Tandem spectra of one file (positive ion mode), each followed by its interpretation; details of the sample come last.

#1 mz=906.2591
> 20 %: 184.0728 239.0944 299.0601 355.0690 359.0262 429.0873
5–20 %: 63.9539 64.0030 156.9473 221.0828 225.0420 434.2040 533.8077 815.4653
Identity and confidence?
Likely siloxane background ion. Estimated probability 0.95.

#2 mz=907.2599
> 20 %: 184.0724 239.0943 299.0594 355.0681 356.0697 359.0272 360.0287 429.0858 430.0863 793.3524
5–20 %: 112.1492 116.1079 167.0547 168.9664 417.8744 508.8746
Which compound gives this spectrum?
Likely siloxane background ion. Estimated probability 0.95.

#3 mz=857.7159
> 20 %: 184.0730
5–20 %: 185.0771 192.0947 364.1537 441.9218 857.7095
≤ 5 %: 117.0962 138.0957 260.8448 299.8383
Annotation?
Probably PC O-42:2, C50H98NO7P, as [M+H]+. The selected precursor is its M+1 isotope peak. Estimated probability 0.79.

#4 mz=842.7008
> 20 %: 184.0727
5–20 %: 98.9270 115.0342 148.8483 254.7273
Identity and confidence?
Tentative composition C49H97NO7P+. Estimated probability 0.81.
Annotated peaks: 184.0727: C5H15NO4P+

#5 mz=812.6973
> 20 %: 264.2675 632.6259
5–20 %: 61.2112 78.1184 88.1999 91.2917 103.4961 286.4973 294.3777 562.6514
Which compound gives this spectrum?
Probably HexCer 42:1;O2, C48H93NO8, as [M+H]+.

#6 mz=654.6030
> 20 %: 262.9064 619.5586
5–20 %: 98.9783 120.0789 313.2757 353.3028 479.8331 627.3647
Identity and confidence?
Tentative composition C40H80NO5+. Some main peaks are unassigned, so the spectrum may be mixed.

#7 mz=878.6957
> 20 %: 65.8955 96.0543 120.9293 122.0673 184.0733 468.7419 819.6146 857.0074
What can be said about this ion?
Tentative composition C50H98NNaO7P+. Another ion of the same compound would help confirm this.

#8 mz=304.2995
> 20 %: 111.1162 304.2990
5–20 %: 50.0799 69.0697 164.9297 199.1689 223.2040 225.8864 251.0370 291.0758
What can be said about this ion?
No annotation.

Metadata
Organism or sample type: Homo sapiens
Instrument: Thermo Q Exactive Orbitrap
Sample metadata: material: prostate cancer cells; extract: butanol-methanol 1:1; genotype: empty vector control; strain: CWR22res; condition: CWR22res_EV; chromatography: Reversed phase; Acquity CSH C18 (100 x 2.1mm, 1.7um)
Project: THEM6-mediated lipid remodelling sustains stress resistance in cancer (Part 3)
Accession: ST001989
